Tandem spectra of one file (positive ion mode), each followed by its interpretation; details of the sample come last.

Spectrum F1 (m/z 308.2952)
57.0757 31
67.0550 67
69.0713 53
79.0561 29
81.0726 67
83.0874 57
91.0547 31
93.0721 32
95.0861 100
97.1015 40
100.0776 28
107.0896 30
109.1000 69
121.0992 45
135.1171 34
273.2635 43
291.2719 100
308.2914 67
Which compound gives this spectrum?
Ranked ion formulas (unconfirmed): C20H38NO+ (58% of fragment height). Top candidate: [M+H]+ of C20H37NO. Under C20H38NO+: peaks explained: 291.2719 C20H35O+, 135.1171 C10H15+, 109.1000 C8H13+, 100.0776 C5H10NO+, 97.1015 C7H13+, 95.0861 C7H11+, 91.0547 C7H7+, 69.0713 C5H9+, 67.0550 C5H7+. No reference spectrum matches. tR 441 s.

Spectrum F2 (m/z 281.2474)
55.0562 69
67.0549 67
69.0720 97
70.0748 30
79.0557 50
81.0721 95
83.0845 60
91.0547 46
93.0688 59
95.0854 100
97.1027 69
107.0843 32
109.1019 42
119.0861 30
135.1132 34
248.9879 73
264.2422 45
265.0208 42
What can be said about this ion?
Ion formula C18H33O2+; adduct and structure open. This scan alone may not settle the call. Some main peaks are unassigned, so the spectrum may be mixed. tR 442 s.

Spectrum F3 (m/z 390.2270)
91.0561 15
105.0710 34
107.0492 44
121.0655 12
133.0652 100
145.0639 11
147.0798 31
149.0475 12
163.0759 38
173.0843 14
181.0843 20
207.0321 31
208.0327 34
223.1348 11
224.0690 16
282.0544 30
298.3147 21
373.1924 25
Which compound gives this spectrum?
Best ion formula, uncertain: C22H32NO5+. Estimated probability 0.82. tR 442 s.
Peak assignments: m/z 105.0710 C8H9+; m/z 107.0492 C7H7O+; m/z 121.0655 C8H9O+; m/z 133.0652 C9H9O+; m/z 145.0639 C10H9O+; m/z 147.0798 C10H11O+; m/z 163.0759 C10H11O2+; m/z 223.1348 C13H19O3+ (loss of C9H13NO2)

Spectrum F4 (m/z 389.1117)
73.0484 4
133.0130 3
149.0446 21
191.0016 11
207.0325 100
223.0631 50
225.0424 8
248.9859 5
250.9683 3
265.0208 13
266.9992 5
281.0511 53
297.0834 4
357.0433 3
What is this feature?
Likely siloxane background ion. Estimated probability 0.95. tR 443 s.

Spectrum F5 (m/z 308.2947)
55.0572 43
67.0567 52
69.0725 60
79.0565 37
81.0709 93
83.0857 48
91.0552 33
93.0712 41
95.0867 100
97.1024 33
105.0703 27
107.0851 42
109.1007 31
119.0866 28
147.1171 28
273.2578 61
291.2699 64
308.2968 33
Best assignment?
C20H38NO+; most likely C20H37NO as [M+H]+. No structure assigned. Estimated probability 0.85. tR 443 s.
Peak assignments: m/z 81.0709 C6H9+; m/z 83.0857 C6H11+; m/z 91.0552 C7H7+; m/z 93.0712 C7H9+; m/z 95.0867 C7H11+; m/z 97.1024 C7H13+; m/z 105.0703 C8H9+; m/z 107.0851 C8H11+; m/z 109.1007 C8H13+ (loss of C12H25NO); m/z 119.0866 C9H11+ (loss of C11H27NO); m/z 147.1171 C11H15+ (loss of C9H23NO); m/z 273.2578 C20H33+ (loss of H2O + NH3); m/z 291.2699 C20H35O+ (loss of NH3); m/z 308.2968 precursor

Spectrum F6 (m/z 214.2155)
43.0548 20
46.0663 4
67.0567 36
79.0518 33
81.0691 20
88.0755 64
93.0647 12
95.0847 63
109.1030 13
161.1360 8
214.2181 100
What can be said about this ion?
[M+H]+ of C13H27NO; a weak lead is Tridecanamide, CCCCCCCCCCCCC(N)=O or something close to it. This scan alone may not settle the call. Estimated probability 0.51. tR 444 s.
Peak assignments: m/z 43.0548 C3H7+ (loss of C10H21NO); m/z 46.0663 C2H8N+ (loss of C11H20O); m/z 81.0691 C6H9+ (loss of C7H19NO); m/z 88.0755 C4H10NO+ (loss of C9H18); m/z 95.0847 C7H11+ (loss of C6H17NO); m/z 109.1030 C8H13+ (loss of C5H15NO); m/z 214.2181 precursor
Candidates for C13H27NO [M+H]+, with the chance of each: Tridecanamide, CCCCCCCCCCCCC(N)=O: 0.51; something else: 0.49

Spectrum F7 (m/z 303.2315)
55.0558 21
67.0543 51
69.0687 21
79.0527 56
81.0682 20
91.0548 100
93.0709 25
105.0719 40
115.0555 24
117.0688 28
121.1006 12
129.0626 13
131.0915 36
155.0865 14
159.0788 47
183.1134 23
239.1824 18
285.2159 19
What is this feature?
C20H31O2+; most likely C20H30O2 as [M+H]+. No structure assigned. Estimated probability 0.87. tR 445 s.
Peak assignments: m/z 55.0558 C4H7+; m/z 67.0543 C5H7+; m/z 69.0687 C5H9+; m/z 91.0548 C7H7+; m/z 93.0709 C7H9+; m/z 115.0555 C9H7+ (loss of C11H24O2); m/z 117.0688 C9H9+ (loss of C11H22O2); m/z 121.1006 C9H13+ (loss of C11H18O2); m/z 155.0865 C12H11+ (loss of C8H20O2); m/z 239.1824 C18H23+ (loss of C2H8O2)
Candidates for C20H30O2 [M+H]+, with the chance of each: Mibolerone, CC1CC2=CC(=O)CCC2C2CCC3(C)C(CCC3(C)O)C12: 0.16; something else: 0.84

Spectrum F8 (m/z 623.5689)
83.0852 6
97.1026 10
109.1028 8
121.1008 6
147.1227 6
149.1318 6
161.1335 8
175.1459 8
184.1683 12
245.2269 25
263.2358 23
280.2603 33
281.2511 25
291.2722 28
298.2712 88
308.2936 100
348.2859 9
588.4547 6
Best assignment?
Small ions: 161.1335 C12H17+, 109.1028 C8H13+, 97.1026 C7H13+, 83.0852 C6H11+. Formula: undetermined. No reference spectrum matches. tR 445 s.

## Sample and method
Source given for the study: unidentified soil organisms
Instrument: TripleTOF 5600
Method: positive mode, TripleTOF 5600
Material: soil
Dataset: Nitrogen deposition soil samples
Accession: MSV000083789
